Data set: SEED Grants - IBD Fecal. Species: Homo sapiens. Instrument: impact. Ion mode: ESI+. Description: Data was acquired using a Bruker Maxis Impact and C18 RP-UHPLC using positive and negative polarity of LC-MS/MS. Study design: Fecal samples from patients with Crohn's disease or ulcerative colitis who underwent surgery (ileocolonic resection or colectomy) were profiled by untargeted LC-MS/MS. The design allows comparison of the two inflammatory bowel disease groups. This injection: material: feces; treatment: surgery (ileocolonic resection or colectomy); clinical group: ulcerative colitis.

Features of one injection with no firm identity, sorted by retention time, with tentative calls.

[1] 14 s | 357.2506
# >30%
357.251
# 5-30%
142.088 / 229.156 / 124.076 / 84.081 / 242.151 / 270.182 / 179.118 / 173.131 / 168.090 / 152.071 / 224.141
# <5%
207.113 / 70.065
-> Best ion formula, uncertain: C17H33N4O4+. The call may need more than this one scan. Estimated probability 0.53.
Assigned peaks: 357.251 C17H33N4O4+ precursor; 270.182 C13H24N3O3+ loss of C4H9NO; 242.151 C11H20N3O3+; 229.156 C11H21N2O3+; 224.141 C11H18N3O2+; 179.118 C10H15N2O+; 168.090 C8H12N2O2+•; 152.071 C8H10NO2+; 142.088 C7H12NO2+; 124.076 C7H10NO+; 84.081 C5H10N+; 70.065 C4H8N+

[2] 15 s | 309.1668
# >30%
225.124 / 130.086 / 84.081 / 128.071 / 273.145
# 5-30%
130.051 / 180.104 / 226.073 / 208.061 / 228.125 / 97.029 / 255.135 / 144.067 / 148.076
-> [M+H]+ of C12H24N2O7, probably fructosyl-lysine, NC(CCCCNCC(=O)C(O)C(O)C(O)CO)C(=O)O. Class: Carboxylic acids and derivatives. Estimated probability 0.74.
Assigned peaks: 273.145 C12H21N2O5+ loss of 2 H2O; 255.135 C12H19N2O4+ loss of 3 H2O; 225.124 C11H17N2O3+ loss of CH8O4; 148.076 C9H10NO+; 144.067 C6H10NO3+; 130.086 C6H12NO2+; 130.051 C5H8NO3+; 128.071 C6H10NO2+; 97.029 C5H5O2+; 84.081 C5H10N+
Candidates for C12H24N2O7 [M+H]+, with the chance of each: fructosyl-lysine, NC(CCCCNCC(=O)C(O)C(O)C(O)CO)C(=O)O (74%); something else (26%)

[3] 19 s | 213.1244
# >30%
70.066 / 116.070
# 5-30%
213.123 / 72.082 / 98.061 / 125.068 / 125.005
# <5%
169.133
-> Tentatively Pro-Pro, O=C(O)C1CCCN1C(=O)C1CCCN1 or a related isomer (C10H16N2O3, [M+H]+). Class: Carboxylic acids and derivatives. Estimated probability 0.57.
Assigned peaks: 213.123 C10H17N2O3+ precursor; 169.133 C9H17N2O+ loss of CO2; 116.070 C5H10NO2+ loss of C5H7NO; 98.061 C5H8NO+; 72.082 C4H10N+; 70.066 C4H8N+
Candidates for C10H16N2O3 [M+H]+, with the chance of each: Pro-Pro, O=C(O)C1CCCN1C(=O)C1CCCN1 (57%); something else (43%)

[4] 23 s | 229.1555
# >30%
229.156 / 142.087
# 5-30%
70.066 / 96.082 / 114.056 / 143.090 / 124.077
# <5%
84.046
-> [M]+ of C11H21N2O3; best candidate, uncertain: Tmap, CC(C(=O)N1CCCC1C(=O)[O-])[N+](C)(C)C. Estimated probability 0.68.
Assigned peaks: 229.156 C11H21N2O3+ precursor; 142.087 C7H12NO2+ loss of C4H9NO; 124.077 C7H10NO+; 114.056 C5H8NO2+; 96.082 C6H10N+; 70.066 C4H8N+
Candidates, with the chance of each: Tmap, CC(C(=O)N1CCCC1C(=O)[O-])[N+](C)(C)C as [M]+ (68%); C[N+](C)(C)CCC(=O)N1CCCC1C(=O)O as [M]+ (in silico) (3%); something else (29%)

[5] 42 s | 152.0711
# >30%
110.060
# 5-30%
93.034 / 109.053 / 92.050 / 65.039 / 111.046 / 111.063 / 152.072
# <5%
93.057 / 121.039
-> [M+H]+ of C8H9NO2, probably Acetaminophen, CC(=O)Nc1ccc(O)cc1. Estimated probability 0.90.
Assigned peaks: 152.072 C8H10NO2+ precursor; 110.060 C6H8NO+ loss of C2H2O; 109.053 C6H7NO+•; 93.034 C6H5O+ loss of C2H5NO; 92.050 C6H6N+ loss of C2H4O2; 65.039 C5H5+ loss of C3H5NO2
Candidates for C8H9NO2 [M+H]+, with the chance of each: Acetaminophen, CC(=O)Nc1ccc(O)cc1 (90%); something else (10%)

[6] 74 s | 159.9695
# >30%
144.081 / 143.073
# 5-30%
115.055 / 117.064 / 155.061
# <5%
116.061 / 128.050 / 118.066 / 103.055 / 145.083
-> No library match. Formula: undetermined.

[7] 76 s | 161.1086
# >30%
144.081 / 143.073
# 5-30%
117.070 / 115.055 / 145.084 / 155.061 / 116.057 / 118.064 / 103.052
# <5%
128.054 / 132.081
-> [M+H]+ of C10H12N2, probably Tryptamine, NCCc1c[nH]c2ccccc12. Class: Indoles and derivatives. Estimated probability 0.83.
Assigned peaks: 144.081 C10H10N+ loss of NH3; 143.073 C10H9N+•; 117.070 C9H9+ loss of CH4N2; 115.055 C9H7+ loss of CH6N2
Candidates for C10H12N2 [M+H]+, with the chance of each: Tryptamine, NCCc1c[nH]c2ccccc12 (83%); something else (17%)

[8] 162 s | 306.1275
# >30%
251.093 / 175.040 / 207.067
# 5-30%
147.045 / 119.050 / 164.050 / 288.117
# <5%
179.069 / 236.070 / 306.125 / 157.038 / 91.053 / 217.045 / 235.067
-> Best ion formula, uncertain: C15H17FN3O3+. A better scan would help confirm this.

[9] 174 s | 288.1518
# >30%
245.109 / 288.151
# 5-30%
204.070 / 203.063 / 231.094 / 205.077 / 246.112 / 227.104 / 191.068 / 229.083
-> [M+H]+ of C16H18FN3O, probably 1-cyclopropyl-6-fluoro-7-piperazin-1-ylquinolin-4-one, O=c1ccn(C2CC2)c2cc(N3CCNCC3)c(F)cc12. Class: Quinolines and derivatives. Estimated probability 0.76.
Assigned peaks: 288.151 C16H19FN3O+ precursor; 245.109 C14H14FN2O+ loss of C2H5N; 231.094 C13H12FN2O+ loss of C3H7N; 205.077 C11H10FN2O+ loss of C5H9N; 204.070 C11H9FN2O+•; 203.063 C11H8FN2O+ loss of C5H11N
Candidates for C16H18FN3O [M+H]+, with the chance of each: 1-cyclopropyl-6-fluoro-7-piperazin-1-ylquinolin-4-one, O=c1ccn(C2CC2)c2cc(N3CCNCC3)c(F)cc12 (76%); something else (24%)

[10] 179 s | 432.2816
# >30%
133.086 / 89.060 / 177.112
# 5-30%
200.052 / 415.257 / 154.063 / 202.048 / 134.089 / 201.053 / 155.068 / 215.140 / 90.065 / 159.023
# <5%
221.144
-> [M+NH4]+ of C18H38O10, probably Nonaethylene glycol, OCCOCCOCCOCCOCCOCCOCCOCCOCCO. Estimated probability 0.84.
Assigned peaks: 415.257 C18H39O10+ loss of NH3; 177.112 C8H17O4+; 154.063 C8H10O3+•; 133.086 C6H13O3+; 89.060 C4H9O2+
Candidates for C18H38O10 [M+NH4]+, with the chance of each: Nonaethylene glycol, OCCOCCOCCOCCOCCOCCOCCOCCOCCO (84%); something else (16%)

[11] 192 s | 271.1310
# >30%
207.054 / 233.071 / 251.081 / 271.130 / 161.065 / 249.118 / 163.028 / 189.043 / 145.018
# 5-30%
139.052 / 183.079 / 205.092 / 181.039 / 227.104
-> Reads as calcium adduct ion (CaC9H24N2O3Na+). Estimated probability 0.55.

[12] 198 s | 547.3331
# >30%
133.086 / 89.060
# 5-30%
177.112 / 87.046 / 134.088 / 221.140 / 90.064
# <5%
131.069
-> [M+H]+ of C24H50O13; best candidate, uncertain: dodecaethylene glycol, OCCOCCOCCOCCOCCOCCOCCOCCOCCOCCOCCOCCO. Estimated probability 0.69.
Assigned peaks: 221.140 C10H21O5+; 177.112 C8H17O4+; 133.086 C6H13O3+; 89.060 C4H9O2+
Candidates for C24H50O13 [M+H]+, with the chance of each: dodecaethylene glycol, OCCOCCOCCOCCOCCOCCOCCOCCOCCOCCOCCOCCO (69%); something else (31%)

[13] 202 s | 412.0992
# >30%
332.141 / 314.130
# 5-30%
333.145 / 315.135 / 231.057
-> [M+H]+ of C17H18FN3O6S, probably sulfociprofloxacin, O=C(O)c1cn(C2CC2)c2cc(N3CCN(S(=O)(=O)O)CC3)c(F)cc2c1=O. Class: Quinolines and derivatives. Estimated probability 0.77.
Assigned peaks: 332.141 C17H19FN3O3+ loss of SO3; 314.130 C17H17FN3O2+ loss of H2O4S
Candidates for C17H18FN3O6S [M+H]+, with the chance of each: sulfociprofloxacin, O=C(O)c1cn(C2CC2)c2cc(N3CCN(S(=O)(=O)O)CC3)c(F)cc2c1=O (77%); something else (23%)

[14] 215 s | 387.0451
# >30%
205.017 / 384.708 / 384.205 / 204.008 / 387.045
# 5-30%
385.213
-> Composition C16H16N2NaO4S2+; not identified further. Another ion of the same compound would help confirm this.

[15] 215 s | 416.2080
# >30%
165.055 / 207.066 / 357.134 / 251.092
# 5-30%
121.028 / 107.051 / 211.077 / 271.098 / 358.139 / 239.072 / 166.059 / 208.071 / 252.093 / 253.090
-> Best ion formula, uncertain: C23H30NO6+. Estimated probability 0.55.
Assigned peaks: 357.134 C20H21O6+ loss of C3H9N; 271.098 C16H15O4+; 251.092 C13H15O5+; 239.072 C15H11O3+; 211.077 C14H11O2+; 207.066 C11H11O4+; 165.055 C9H9O3+; 121.028 C7H5O2+

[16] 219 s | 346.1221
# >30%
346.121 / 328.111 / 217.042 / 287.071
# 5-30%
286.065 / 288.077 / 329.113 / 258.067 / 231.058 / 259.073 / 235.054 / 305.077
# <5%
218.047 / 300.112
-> [M+H]+ of C17H16FN3O4, probably 3-oxociprofloxacin, O=C1CN(c2cc3c(cc2F)c(=O)c(C(=O)O)cn3C2CC2)CCN1. Class: Quinolines and derivatives. Estimated probability 0.72.
Assigned peaks: 346.121 C17H17FN3O4+ precursor; 328.111 C17H15FN3O3+ loss of H2O; 259.073 C13H11N2O4+ loss of C4H6FN; 231.058 C12H8FN2O2+; 217.042 C11H6FN2O2+
Candidates for C17H16FN3O4 [M+H]+, with the chance of each: 3-oxociprofloxacin, O=C1CN(c2cc3c(cc2F)c(=O)c(C(=O)O)cn3C2CC2)CCN1 (72%); something else (28%)

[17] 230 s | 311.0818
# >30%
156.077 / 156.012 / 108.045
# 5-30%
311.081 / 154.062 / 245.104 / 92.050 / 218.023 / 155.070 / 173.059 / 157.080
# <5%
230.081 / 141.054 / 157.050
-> [M+H]+ of C12H14N4O4S, probably Sulfadimethoxine, COc1cc(NS(=O)(=O)c2ccc(N)cc2)nc(OC)n1. Estimated probability 0.79.
Assigned peaks: 311.081 C12H15N4O4S+ precursor; 245.104 C12H13N4O2+ loss of H2O2S; 218.023 C6H8N3O4S+ loss of C6H7N; 156.077 C6H10N3O2+; 156.012 C6H6NO2S+; 154.062 C6H8N3O2+; 108.045 C6H6NO+; 92.050 C6H6N+
Candidates for C12H14N4O4S [M+H]+, with the chance of each: Sulfadimethoxine, COc1cc(NS(=O)(=O)c2ccc(N)cc2)nc(OC)n1 (79%); sulphamoprine, COc1cc(OC)nc(NS(=O)(=O)c2ccc(N)cc2)n1 (9%); Sulfadoxine, COc1ncnc(NS(=O)(=O)c2ccc(N)cc2)c1OC (5%); something else (7%)

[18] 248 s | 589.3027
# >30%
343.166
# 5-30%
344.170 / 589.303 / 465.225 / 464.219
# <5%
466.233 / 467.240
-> [M+H]+ of C33H40N4O6; best candidate, uncertain: C=CC1=C(C)C(CC2=NC(=Cc3[nH]c(CC4NC(=O)C(C)=C4CC)c(C)c3CCC(=O)O)C(CCC(=O)O)=C2C)NC1=O. Class: Tetrapyrroles and derivatives. Estimated probability 0.55.
Assigned peaks: 589.303 C33H41N4O6+ precursor; 466.233 C26H32N3O5+; 464.219 C26H30N3O5+; 343.166 C19H23N2O4+
Candidates for C33H40N4O6 [M+H]+, with the chance of each: C=CC1=C(C)C(CC2=NC(=Cc3[nH]c(CC4NC(=O)C(C)=C4CC)c(C)c3CCC(=O)O)C(CCC(=O)O)=C2C)NC1=O (55%); something else (45%)

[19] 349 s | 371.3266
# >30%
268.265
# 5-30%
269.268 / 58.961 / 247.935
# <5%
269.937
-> Composition C21H43N2O3+; not identified further. A better scan would help confirm this. Estimated probability 0.93.
Assigned peaks: 268.265 C17H34NO+

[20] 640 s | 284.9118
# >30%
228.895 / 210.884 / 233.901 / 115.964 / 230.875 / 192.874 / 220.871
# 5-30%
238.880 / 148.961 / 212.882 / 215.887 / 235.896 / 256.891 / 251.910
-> Likely inorganic or metal-containing ion. Estimated probability 0.80.

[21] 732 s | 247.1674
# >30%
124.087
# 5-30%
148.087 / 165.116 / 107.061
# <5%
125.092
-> Best ion formula, uncertain: C12H19N6+. Estimated probability 0.74.
Assigned peaks: 148.087 C8H10N3+ loss of C4H9N3; 124.087 C6H10N3+; 107.061 C6H7N2+

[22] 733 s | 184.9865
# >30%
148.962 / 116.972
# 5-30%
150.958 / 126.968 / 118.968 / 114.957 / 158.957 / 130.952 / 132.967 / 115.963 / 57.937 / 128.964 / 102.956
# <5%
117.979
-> Likely inorganic or metal-containing ion. Estimated probability 0.80.

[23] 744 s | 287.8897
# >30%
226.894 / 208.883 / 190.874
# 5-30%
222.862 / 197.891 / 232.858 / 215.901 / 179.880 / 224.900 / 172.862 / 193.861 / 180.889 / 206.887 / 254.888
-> Likely inorganic or metal-containing ion. Estimated probability 0.80.

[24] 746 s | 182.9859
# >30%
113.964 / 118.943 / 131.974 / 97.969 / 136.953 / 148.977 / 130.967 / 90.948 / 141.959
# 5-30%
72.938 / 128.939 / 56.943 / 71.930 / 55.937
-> Likely inorganic or metal-containing ion. Estimated probability 0.80.
